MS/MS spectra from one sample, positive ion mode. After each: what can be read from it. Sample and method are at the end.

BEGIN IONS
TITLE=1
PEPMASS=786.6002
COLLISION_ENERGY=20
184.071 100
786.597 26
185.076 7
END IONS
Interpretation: The ion is C44H85NO8P+. A better scan would help confirm this. RT = 275 s

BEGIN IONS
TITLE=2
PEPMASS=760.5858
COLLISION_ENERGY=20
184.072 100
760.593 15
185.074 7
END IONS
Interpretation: C42H83NO8P+; most likely C42H82NO8P as [M+H]+. No structure assigned. Confidence 0.90. RT = 276 s.
Peaks:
- m/z 760.593 C42H83NO8P+ (precursor)
- m/z 184.072 C5H15NO4P+

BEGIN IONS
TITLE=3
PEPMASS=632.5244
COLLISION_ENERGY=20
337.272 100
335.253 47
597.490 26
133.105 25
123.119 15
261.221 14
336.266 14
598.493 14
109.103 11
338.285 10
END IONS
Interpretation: Best ion formula, uncertain: C39H70NO5+. RT = 277 s.
Peaks:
- m/z 598.493 C39H66O4+•
- m/z 597.490 C39H65O4+ (loss of H2O + NH3)
- m/z 338.285 C24H36N+
- m/z 337.272 C21H37O3+
- m/z 336.266 C21H36O3+•
- m/z 261.221 C18H29O+

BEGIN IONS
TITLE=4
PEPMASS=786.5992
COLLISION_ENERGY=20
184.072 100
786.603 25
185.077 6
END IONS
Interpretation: The ion is C44H85NO8P+. A better scan would help confirm this. Confidence 0.98. RT = 277 s.
Peaks:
- m/z 786.603 C44H85NO8P+ (precursor)
- m/z 184.072 C5H15NO4P+

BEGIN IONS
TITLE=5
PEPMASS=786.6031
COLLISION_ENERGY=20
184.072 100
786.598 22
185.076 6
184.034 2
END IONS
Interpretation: Best ion formula, uncertain: C44H85NO8P+. Confidence 0.81. RT = 278 s.
Peaks:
- m/z 786.598 C44H85NO8P+ (precursor)
- m/z 184.072 C5H15NO4P+

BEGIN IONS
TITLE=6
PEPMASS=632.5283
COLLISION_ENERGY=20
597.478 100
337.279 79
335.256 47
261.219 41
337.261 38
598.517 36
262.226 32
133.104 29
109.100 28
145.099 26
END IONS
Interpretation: The ion is C39H70NO5+. A better scan would help confirm this. RT = 278 s

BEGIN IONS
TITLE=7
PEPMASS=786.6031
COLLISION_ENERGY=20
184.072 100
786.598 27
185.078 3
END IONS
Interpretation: Best ion formula, uncertain: C44H85NO8P+. Confidence 0.81. RT = 278 s.
Peaks:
- m/z 786.598 C44H85NO8P+ (precursor)
- m/z 184.072 C5H15NO4P+

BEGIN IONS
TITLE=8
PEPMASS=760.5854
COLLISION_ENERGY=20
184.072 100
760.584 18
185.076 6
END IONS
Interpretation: The ion is C42H83NO8P+. RT = 278 s

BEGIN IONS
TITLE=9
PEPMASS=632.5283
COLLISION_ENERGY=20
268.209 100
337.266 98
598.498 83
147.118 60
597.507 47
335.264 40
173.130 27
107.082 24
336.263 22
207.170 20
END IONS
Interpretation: The ion is C39H70NO5+. A better scan would help confirm this. Much of the strong signal is not assigned to this ion. RT = 278 s

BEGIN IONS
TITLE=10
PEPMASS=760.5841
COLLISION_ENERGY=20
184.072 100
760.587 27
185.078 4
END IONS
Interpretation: C42H83NO8P+; most likely C42H82NO8P as [M+H]+. No structure assigned. Class: Glycerophospholipids. Confidence 0.82. RT = 279 s.
Peaks:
- m/z 760.587 C42H83NO8P+ (precursor)
- m/z 184.072 C5H15NO4P+

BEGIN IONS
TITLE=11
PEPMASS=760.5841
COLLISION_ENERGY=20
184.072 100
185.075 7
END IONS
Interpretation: C42H83NO8P+; most likely C42H82NO8P as [M+H]+. No structure assigned. Confidence 0.84. RT = 279 s.
Peaks:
- m/z 184.072 C5H15NO4P+

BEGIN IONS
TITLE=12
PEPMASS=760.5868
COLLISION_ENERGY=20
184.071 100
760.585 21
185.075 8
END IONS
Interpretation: The ion is C42H83NO8P+. A better scan would help confirm this. RT = 280 s

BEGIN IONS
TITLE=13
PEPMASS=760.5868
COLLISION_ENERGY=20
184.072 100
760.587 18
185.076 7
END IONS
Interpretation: Best ion formula, uncertain: C42H83NO8P+. Class: Glycerophospholipids. Confidence 0.88. RT = 280 s.
Peaks:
- m/z 760.587 C42H83NO8P+ (precursor)
- m/z 184.072 C9H12O4+•

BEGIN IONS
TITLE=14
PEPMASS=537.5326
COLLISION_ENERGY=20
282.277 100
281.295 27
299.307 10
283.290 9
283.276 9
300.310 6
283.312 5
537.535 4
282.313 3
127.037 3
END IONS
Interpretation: Tentatively N-[2-(hexadecanoylamino)ethyl]hexadecanamide, CCCCCCCCCCCCCCCC(=O)NCCNC(=O)CCCCCCCCCCCCCCC or a related isomer (C34H68N2O2, [M+H]+). Class: Fatty Acyls. Confidence 0.66. RT = 282 s.
Structure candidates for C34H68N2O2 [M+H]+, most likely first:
- N-[2-(hexadecanoylamino)ethyl]hexadecanamide, CCCCCCCCCCCCCCCC(=O)NCCNC(=O)CCCCCCCCCCCCCCC (0.66)
- something else (0.34)
Peaks:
- m/z 537.535 C34H69N2O2+ (precursor)
- m/z 299.307 C18H39N2O+
- m/z 283.312 C18H39N2+
- m/z 282.277 C18H36NO+
- m/z 281.295 C18H37N2+

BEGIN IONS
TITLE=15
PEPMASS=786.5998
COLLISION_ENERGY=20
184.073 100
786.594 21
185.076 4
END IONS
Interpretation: The ion is C44H85NO8P+. A better scan would help confirm this. Confidence 0.98. RT = 283 s.
Peaks:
- m/z 786.594 C44H85NO8P+ (precursor)
- m/z 184.073 C5H15NO4P+

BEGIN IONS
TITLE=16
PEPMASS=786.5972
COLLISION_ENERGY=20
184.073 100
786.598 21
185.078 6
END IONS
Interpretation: The ion is C44H85NO8P+. A better scan would help confirm this. Confidence 0.98. RT = 285 s.
Peaks:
- m/z 786.598 C44H85NO8P+ (precursor)
- m/z 184.073 C5H15NO4P+

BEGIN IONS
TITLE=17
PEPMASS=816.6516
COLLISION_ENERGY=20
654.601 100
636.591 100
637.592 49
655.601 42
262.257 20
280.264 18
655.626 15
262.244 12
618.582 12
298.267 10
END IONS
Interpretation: Tentatively the lipid HexCer 40:1;O4 (C46H89NO10, [M+H]+). Confidence 0.64. RT = 287 s.
Peaks:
- m/z 655.626 C41H83O5+
- m/z 655.601 C44H79O3+
- m/z 654.601 C40H80NO5+
- m/z 636.591 C40H78NO4+
- m/z 618.582 C40H76NO3+
- m/z 280.264 C18H34NO+

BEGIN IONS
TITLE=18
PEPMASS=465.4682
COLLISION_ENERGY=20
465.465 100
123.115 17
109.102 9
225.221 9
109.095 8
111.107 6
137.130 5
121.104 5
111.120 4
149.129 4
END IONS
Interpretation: Best ion formula, uncertain: C31H61O2+. A better scan would help confirm this. RT = 287 s

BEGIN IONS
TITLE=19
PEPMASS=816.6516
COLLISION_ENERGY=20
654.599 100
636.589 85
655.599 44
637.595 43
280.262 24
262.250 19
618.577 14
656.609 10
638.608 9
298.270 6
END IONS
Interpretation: Tentatively the lipid HexCer 40:1;O4 (C46H89NO10, [M+H]+). Confidence 0.66. RT = 288 s.
Peaks:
- m/z 654.599 C44H78O3+•
- m/z 638.608 C40H80NO4+
- m/z 637.595 C44H77O2+
- m/z 636.589 C40H78NO4+
- m/z 618.577 C44H74O+•
- m/z 280.262 C18H34NO+

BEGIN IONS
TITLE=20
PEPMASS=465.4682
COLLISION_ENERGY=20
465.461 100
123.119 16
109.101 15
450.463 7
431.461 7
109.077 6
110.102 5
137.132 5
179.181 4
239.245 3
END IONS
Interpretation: Small ions: 137.132 C10H17+, 109.101 C8H13+. RT = 288 s

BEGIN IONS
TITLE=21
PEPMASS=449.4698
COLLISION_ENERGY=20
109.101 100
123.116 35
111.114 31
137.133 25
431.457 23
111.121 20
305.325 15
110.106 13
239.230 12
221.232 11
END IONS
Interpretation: Best ion formula, uncertain: C31H61O+. May be an in-source fragment. Confidence 0.73. RT = 289 s.
Peaks:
- m/z 137.133 C10H17+
- m/z 123.116 C9H15+
- m/z 109.101 C8H13+

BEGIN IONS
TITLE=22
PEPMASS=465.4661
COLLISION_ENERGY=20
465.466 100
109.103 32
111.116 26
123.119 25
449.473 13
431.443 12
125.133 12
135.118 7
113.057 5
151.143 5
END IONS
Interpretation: Best ion formula, uncertain: C31H61O2+. RT = 289 s

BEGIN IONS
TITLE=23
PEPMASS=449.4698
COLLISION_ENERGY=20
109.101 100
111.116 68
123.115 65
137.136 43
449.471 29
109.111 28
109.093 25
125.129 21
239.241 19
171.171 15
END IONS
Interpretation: Best ion formula, uncertain: C31H61O+. May be an in-source fragment. RT = 290 s

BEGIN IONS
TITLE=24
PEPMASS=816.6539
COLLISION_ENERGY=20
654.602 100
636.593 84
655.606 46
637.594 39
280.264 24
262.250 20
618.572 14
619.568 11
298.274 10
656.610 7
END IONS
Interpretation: Tentatively the lipid HexCer 40:1;O4 (C46H89NO10, [M+H]+). Confidence 0.65. RT = 290 s.
Peaks:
- m/z 654.602 C40H80NO5+
- m/z 636.593 C40H78NO4+
- m/z 619.568 C40H75O4+
- m/z 618.572 C44H74O+•
- m/z 298.274 C18H36NO2+
- m/z 280.264 C18H34NO+

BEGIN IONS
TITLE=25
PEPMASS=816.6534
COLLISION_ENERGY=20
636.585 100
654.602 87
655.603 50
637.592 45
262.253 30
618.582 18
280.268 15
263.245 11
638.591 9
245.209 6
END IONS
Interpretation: Tentatively the lipid HexCer 40:1;O4 (C46H89NO10, [M+H]+). Confidence 0.65. RT = 291 s.
Peaks:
- m/z 655.603 C44H79O3+
- m/z 654.602 C40H80NO5+
- m/z 637.592 C44H77O2+
- m/z 636.585 C44H76O2+•
- m/z 618.582 C40H76NO3+
- m/z 262.253 C18H32N+

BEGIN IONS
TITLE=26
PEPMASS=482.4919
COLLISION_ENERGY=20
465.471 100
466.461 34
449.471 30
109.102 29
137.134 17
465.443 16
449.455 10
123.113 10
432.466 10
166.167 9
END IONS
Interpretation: Best ion formula, uncertain: C31H64NO2+. This ion alone may not settle the call. RT = 292 s

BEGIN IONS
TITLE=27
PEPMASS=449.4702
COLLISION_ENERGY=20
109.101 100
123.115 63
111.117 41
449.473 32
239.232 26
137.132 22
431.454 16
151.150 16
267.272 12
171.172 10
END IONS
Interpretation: Best ion formula, uncertain: C31H61O+. May be an in-source fragment. Confidence 0.72. RT = 292 s.
Peaks:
- m/z 449.473 C31H61O+ (precursor)
- m/z 137.132 C10H17+
- m/z 111.117 C8H15+
- m/z 109.101 C8H13+

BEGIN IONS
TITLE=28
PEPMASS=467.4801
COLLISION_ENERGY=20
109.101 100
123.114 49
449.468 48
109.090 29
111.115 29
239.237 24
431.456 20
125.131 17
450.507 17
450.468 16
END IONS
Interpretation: Precursor loses H2O to 449.468. Small ions: 109.101 C8H13+. RT = 292 s

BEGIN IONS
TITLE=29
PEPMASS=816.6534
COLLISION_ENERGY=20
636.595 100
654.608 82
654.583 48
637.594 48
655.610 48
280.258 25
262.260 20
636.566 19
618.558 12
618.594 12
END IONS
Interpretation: Tentatively the lipid HexCer 40:1;O4 (C46H89NO10, [M+H]+). Confidence 0.62. RT = 292 s.
Peaks:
- m/z 654.583 C43H76NO3+
- m/z 637.594 C44H77O2+
- m/z 636.595 C40H78NO4+
- m/z 618.558 C40H74O4+•

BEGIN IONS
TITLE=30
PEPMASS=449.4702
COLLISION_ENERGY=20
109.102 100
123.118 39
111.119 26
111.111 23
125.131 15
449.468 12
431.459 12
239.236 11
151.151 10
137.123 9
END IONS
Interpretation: Best ion formula, uncertain: C31H61O+. May be an in-source fragment. Confidence 0.72. RT = 293 s.
Peaks:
- m/z 449.468 C31H61O+ (precursor)
- m/z 431.459 C31H59+ (loss of H2O)
- m/z 239.236 C16H31O+
- m/z 123.118 C9H15+
- m/z 109.102 C8H13+

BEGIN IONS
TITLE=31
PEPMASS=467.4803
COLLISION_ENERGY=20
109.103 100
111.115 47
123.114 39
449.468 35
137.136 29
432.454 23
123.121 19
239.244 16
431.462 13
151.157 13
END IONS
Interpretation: Best ion formula, uncertain: C31H63O2+. Much of the strong signal is not assigned to this ion. RT = 293 s

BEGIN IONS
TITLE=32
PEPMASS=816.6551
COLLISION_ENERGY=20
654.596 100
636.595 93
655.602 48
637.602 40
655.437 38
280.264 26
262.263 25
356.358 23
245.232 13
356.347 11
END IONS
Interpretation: Best ion formula, uncertain: C46H90NO10+. Confidence 0.66. RT = 294 s.
Peaks:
- m/z 654.596 C44H78O3+•
- m/z 636.595 C40H78NO4+
- m/z 280.264 C18H34NO+

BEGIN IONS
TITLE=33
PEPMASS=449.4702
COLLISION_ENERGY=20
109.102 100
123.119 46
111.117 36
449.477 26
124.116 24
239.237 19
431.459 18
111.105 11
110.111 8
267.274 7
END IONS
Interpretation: Best ion formula, uncertain: C31H61O+. May be an in-source fragment. Confidence 0.71. RT = 294 s.
Peaks:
- m/z 449.477 C31H61O+ (precursor)
- m/z 431.459 C31H59+ (loss of H2O)
- m/z 239.237 C16H31O+
- m/z 111.117 C8H15+
- m/z 109.102 C8H13+

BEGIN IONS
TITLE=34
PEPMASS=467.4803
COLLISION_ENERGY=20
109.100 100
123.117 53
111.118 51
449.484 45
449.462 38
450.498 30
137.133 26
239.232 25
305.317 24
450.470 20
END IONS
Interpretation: Small ions: 137.133 C10H17+, 123.117 C9H15+, 111.118 C8H15+. Candidate ion formulas, none certain: C31H63O2+ (34% of fragment height). RT = 294 s

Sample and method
Listed for the study as a whole: Oryza sativa, blank sample, Lactuca sativa var. capitata, Allium cepa
Mass spectrometer: Waters Xevo G2 Q-Tof
Sample: tissue: leaf, stem; organism: Lindera praecox
Project: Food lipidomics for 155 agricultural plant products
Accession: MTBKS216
